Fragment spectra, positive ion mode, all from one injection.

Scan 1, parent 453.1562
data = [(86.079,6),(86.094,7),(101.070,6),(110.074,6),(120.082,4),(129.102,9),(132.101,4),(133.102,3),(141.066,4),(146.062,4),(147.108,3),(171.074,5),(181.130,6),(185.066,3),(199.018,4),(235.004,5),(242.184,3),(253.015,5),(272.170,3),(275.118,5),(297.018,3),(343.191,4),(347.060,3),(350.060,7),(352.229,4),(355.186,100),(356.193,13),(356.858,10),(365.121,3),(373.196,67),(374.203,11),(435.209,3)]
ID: Losses from the precursor: SO3 to 373.196. By mass alone: 101.070 C4H9N2O+. Formula: undetermined. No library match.

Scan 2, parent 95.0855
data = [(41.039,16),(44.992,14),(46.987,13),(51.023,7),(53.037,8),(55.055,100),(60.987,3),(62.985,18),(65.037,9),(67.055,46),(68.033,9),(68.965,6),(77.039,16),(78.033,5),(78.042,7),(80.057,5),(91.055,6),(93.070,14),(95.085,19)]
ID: Ion formula probably C7H11+. This spectrum alone may not be enough to confirm it. (p = 0.84).
Annotated peaks: 95.085: C7H11+ precursor; 67.055: C5H7+ loss of C2H4; 65.037: C5H5+ loss of C2H6; 55.055: C4H7+ loss of C3H4; 51.023: C4H3+ loss of C3H8; 41.039: C3H5+ loss of C4H6

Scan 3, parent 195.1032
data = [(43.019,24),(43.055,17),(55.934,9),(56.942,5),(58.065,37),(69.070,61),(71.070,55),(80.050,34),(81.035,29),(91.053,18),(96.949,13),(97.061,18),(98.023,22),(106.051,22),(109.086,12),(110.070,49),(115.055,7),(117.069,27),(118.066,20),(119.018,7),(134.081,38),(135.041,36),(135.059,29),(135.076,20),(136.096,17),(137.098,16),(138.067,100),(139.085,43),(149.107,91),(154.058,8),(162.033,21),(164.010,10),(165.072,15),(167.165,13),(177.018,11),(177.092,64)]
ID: Losses from the precursor: H2O to 177.092. By mass alone: 81.035 C5H5O+, 69.070 C5H9+, 43.055 C3H7+, 43.019 C2H3O+. Formula: undetermined. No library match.

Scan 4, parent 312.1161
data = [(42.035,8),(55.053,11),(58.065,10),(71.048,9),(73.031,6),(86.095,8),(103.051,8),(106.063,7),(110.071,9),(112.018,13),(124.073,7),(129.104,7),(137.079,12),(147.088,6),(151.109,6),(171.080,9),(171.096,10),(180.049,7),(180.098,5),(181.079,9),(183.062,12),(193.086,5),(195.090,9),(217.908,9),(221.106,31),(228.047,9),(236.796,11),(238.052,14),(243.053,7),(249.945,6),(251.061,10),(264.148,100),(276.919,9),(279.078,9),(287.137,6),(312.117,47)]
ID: Likely 6-piperazin-1-ylbenzo[b][1,4]benzothiazepine 11-oxide, O=S1c2ccccc2N=C(N2CCNCC2)c2ccccc21 (C17H17N3OS, [M+H]+). Likely class: Benzothiazepines. A better scan would help confirm this. (p = 0.72).
Possible structures for C17H17N3OS [M+H]+ (probability): 72% 6-piperazin-1-ylbenzo[b][1,4]benzothiazepine 11-oxide, O=S1c2ccccc2N=C(N2CCNCC2)c2ccccc21; 28% other
Annotated peaks: 312.117: C17H18N3OS+ precursor; 264.148: C17H18N3+ loss of OS; 228.047: C13H10NOS+ (piece *C1=Nc2ccccc2S(=O)c2ccccc21); 221.106: C15H13N2+ loss of C2H5NOS; 195.090: C13H11N2+; 181.079: C9H13N2S+; 171.080: C12H11O+; 110.071: C5H8N3+; 86.095: C5H12N+; 58.065: C3H8N+; 55.053: C4H7+; 42.035: C2H4N+

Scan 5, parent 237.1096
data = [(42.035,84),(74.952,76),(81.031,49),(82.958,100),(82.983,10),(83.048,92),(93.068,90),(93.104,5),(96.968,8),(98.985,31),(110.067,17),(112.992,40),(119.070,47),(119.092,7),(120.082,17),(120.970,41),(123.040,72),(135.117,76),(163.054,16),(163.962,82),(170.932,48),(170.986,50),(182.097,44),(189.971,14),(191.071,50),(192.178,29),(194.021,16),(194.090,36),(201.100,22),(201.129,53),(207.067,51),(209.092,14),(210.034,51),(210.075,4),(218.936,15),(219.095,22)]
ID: By mass alone: 135.117 C10H15+, 119.070 C5H11O3+, 42.035 C2H4N+. Formula: undetermined. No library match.

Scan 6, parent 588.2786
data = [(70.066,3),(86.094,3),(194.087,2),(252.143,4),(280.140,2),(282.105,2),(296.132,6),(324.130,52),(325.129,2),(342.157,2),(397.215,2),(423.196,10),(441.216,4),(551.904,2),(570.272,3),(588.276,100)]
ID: Likely formula C27H37N7O8 ([M+H]+, ion C27H38N7O8+). (p = 0.76).
Annotated peaks: 588.276: C27H38N7O8+ precursor; 423.196: C18H27N6O6+; 324.130: C13H18N5O5+

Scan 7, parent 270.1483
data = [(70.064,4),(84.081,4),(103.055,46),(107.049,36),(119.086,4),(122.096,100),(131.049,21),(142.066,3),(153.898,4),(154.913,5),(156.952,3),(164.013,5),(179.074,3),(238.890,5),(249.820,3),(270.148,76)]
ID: Likely formula C17H19NO2 ([M+H]+, ion C17H20NO2+). (p = 0.89).
Annotated peaks: 270.148: C17H20NO2+ precursor; 131.049: C9H7O+; 122.096: C8H12N+; 107.049: C7H7O+; 103.055: C8H7+; 84.081: C5H10N+; 70.064: C4H8N+

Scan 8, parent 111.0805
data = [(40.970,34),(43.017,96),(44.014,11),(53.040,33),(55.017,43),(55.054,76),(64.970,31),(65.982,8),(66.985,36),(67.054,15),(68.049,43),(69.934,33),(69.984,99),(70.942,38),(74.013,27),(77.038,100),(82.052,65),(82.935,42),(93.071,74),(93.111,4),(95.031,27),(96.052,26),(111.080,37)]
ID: Composition C7H11O+; not identified further.

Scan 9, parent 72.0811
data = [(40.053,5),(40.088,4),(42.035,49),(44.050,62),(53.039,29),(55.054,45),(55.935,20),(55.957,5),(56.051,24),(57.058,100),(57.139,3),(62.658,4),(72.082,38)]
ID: Ion formula probably C4H10N+. (p = 0.64).
Annotated peaks: 55.054: C4H7+ loss of NH3; 44.050: C2H6N+ loss of C2H4; 42.035: C2H4N+ loss of C2H6

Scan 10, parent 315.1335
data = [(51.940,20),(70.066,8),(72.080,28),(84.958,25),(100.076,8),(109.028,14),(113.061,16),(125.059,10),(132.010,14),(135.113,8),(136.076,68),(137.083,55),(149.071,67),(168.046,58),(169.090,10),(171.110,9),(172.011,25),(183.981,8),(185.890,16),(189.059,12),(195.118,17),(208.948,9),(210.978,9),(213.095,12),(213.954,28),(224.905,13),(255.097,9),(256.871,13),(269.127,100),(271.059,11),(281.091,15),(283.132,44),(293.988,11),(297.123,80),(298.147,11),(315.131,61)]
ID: Likely formula C17H18N2O4 ([M+H]+, ion C17H19N2O4+). (p = 0.83).
Annotated peaks: 315.131: C17H19N2O4+ precursor; 297.123: C17H17N2O3+ loss of H2O; 281.091: C16H13N2O3+ loss of CH6O; 269.127: C16H17N2O2+ loss of CH2O2; 149.071: C8H9N2O+; 137.083: C8H11NO+•; 136.076: C8H10NO+; 125.059: C7H9O2+; 113.061: C6H9O2+; 109.028: C6H5O2+; 100.076: C5H10NO+; 72.080: C4H10N+; 70.066: C4H8N+

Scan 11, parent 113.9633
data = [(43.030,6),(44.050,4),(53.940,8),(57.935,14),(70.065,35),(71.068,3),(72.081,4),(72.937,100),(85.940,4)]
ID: Likely inorganic or metal-containing ion. (p = 0.80).

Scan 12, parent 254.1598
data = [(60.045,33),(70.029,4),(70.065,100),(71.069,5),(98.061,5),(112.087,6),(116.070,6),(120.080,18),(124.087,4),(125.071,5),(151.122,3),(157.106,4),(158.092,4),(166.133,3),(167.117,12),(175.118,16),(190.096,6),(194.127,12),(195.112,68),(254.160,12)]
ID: [M+H]+ of C11H19N5O2; a weak lead is Verpacamide A, NC(N)=NCCCC1NC(=O)C2CCCN2C1=O or something close to it. (p = 0.61).
Possible structures for C11H19N5O2 [M+H]+ (probability): 61% Verpacamide A, NC(N)=NCCCC1NC(=O)C2CCCN2C1=O; 39% other
Annotated peaks: 254.160: C11H20N5O2+ precursor; 195.112: C10H15N2O2+ loss of CH5N3; 194.127: C10H16N3O+ loss of CH4N2O; 190.096: C10H12N3O+ loss of CH8N2O; 175.118: C6H15N4O2+ loss of C5H5N; 167.117: C9H15N2O+ loss of C2H5N3O; 158.092: C6H12N3O2+ loss of C5H8N2; 125.071: C6H9N2O+; 120.080: C8H10N+; 116.070: C5H10NO2+; 112.087: C5H10N3+; 98.061: C5H8NO+; 70.065: C4H8N+; 60.045: C2H6NO+

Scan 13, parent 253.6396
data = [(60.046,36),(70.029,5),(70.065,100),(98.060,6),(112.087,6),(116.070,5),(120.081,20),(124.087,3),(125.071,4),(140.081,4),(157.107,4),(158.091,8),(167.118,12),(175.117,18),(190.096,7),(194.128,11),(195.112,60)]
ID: Formula: undetermined. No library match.

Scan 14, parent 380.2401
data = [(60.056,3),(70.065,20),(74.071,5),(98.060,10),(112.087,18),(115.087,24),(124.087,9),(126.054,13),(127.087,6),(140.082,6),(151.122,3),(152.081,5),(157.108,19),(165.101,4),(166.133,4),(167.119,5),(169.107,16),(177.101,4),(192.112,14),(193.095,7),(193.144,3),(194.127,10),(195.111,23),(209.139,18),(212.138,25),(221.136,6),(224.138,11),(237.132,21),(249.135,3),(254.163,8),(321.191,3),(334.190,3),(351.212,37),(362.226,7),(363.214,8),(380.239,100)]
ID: Losses from the precursor: NH3 to 363.214. By mass alone: 127.087 C6H11N2O+, 115.087 C5H11N2O+, 74.071 C2H8N3+, 70.065 C4H8N+. Ranked ion formulas (unconfirmed): C17H30N7O3+ 0.20. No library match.

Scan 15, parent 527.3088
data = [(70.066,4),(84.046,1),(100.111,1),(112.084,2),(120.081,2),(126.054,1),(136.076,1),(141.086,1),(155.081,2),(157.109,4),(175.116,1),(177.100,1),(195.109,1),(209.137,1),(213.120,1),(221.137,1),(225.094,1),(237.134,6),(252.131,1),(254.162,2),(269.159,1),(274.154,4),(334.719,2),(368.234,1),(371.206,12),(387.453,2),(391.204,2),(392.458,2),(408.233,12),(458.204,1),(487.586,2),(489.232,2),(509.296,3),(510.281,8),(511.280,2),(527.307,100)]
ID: Losses from the precursor: NH3 to 510.281, H2O to 509.296. By mass alone: 120.081 C8H10N+, 70.066 C4H8N+. Ranked ion formulas (unconfirmed): C30H43N2O6+ 0.44; C25H43N4O8+ 0.28; C28H44N2NaO6+ 0.18. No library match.

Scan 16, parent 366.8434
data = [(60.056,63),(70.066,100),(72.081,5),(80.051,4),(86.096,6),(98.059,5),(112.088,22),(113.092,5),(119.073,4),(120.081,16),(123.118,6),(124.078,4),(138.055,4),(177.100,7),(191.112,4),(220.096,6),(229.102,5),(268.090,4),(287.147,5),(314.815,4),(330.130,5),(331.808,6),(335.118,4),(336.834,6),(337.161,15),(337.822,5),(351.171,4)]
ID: By mass alone: 120.081 C8H10N+, 86.096 C5H12N+, 70.066 C4H8N+. Formula: undetermined. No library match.

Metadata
Source: Homo sapiens
MS platform: 6545 Q-TOF LC/MS
Dataset: Metabolomics Workbench ST001753 - GNPS Modifying Chromatography Conditions for Improved Unknown Feature Identification in Untargeted Metabolomics
MassIVE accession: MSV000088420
